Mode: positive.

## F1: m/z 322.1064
58.995 22 C2H3S+
72.081 16 C4H10N+
76.021 100 C2H6NS+
84.044 48 C4H6NO+
90.055 38 C3H8NO2+
116.017 26 C4H6NOS+
144.012 23 C5H6NO2S+ (C6H14N2O4 lost)
176.037 27 C6H10NO3S+ (C5H10N2O3 lost)
193.064 44 C6H13N2O3S+ (C5H7NO3 lost)
233.058 15 C8H13N2O4S+ (C3H7NO2 lost)
Identity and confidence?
[M+H]+ of C11H19N3O6S; a weak lead is COC(=O)CNC(=O)C(CS)NC(=O)CCC(N)C(=O)O or something close to it. Likely class: Carboxylic acids and derivatives. (p = 0.51). It comes off at 69 s.
Ranked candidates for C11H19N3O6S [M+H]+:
- COC(=O)CNC(=O)C(CS)NC(=O)CCC(N)C(=O)O (51%)
- not listed (49%)

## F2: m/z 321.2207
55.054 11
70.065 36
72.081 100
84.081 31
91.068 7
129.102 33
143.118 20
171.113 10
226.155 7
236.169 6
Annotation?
By mass alone: 143.118 C7H15N2O+, 129.102 C6H13N2O+, 84.081 C5H10N+, 72.081 C4H10N+, 70.065 C4H8N+, 55.054 C4H7+. It comes off at 72 s.

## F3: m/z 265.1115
58.995 4
76.021 4 C2H6NS+ (C10H11N3O lost)
81.045 10 C4H5N2+ (C8H12N2OS lost)
84.044 20 C4H6NO+ (C8H11N3S lost)
86.990 4
119.016 5
122.071 100 C6H8N3+ (C6H9NOS lost)
130.049 4
136.043 16
144.048 26 C6H10NOS+ (C6H7N3 lost)
What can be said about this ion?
Best ion formula, uncertain: C12H17N4OS+. (p = 0.80). It comes off at 76 s.

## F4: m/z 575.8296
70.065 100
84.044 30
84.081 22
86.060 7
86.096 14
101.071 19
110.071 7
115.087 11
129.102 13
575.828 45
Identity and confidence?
By mass alone: 129.102 C6H13N2O+, 115.087 C5H11N2O+, 101.071 C4H9N2O+, 86.096 C5H12N+, 86.060 C4H8NO+, 84.081 C5H10N+, 84.044 C4H6NO+, 70.065 C4H8N+. It comes off at 215 s.

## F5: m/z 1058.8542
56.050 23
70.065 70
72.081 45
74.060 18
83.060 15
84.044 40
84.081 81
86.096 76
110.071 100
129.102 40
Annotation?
By mass alone: 129.102 C6H13N2O+, 110.071 C5H8N3+, 86.096 C5H12N+, 84.081 C5H10N+, 84.044 C4H6NO+, 83.060 C4H7N2+, 74.060 C3H8NO+, 72.081 C4H10N+, 70.065 C4H8N+, 56.050 C3H6N+. It comes off at 244 s.

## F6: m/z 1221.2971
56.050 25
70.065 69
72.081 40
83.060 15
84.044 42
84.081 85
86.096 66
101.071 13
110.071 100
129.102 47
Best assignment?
By mass alone: 129.102 C6H13N2O+, 110.071 C5H8N3+, 101.071 C4H9N2O+, 86.096 C5H12N+, 84.081 C5H10N+, 84.044 C4H6NO+, 83.060 C4H7N2+, 72.081 C4H10N+, 70.065 C4H8N+, 56.050 C3H6N+. It comes off at 244 s.

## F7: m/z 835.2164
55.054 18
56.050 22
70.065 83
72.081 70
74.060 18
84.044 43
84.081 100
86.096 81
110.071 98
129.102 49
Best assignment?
By mass alone: 129.102 C6H13N2O+, 110.071 C5H8N3+, 86.096 C5H12N+, 84.081 C5H10N+, 84.044 C4H6NO+, 74.060 C3H8NO+, 72.081 C4H10N+, 70.065 C4H8N+, 56.050 C3H6N+, 55.054 C4H7+. It comes off at 250 s.

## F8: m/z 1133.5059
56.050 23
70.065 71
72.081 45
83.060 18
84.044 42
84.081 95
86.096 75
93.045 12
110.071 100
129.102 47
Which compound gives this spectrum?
By mass alone: 129.102 C6H13N2O+, 110.071 C5H8N3+, 93.045 C5H5N2+, 86.096 C5H12N+, 84.081 C5H10N+, 84.044 C4H6NO+, 83.060 C4H7N2+, 72.081 C4H10N+, 70.065 C4H8N+, 56.050 C3H6N+. It comes off at 252 s.

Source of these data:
Organism or sample type: Mus musculus
MS platform: Q Exactive
Material: liver
Extract: 70% methanol
Genotype: Baat knockout
Dataset: BAAT knockout mouse metabolome
Accession: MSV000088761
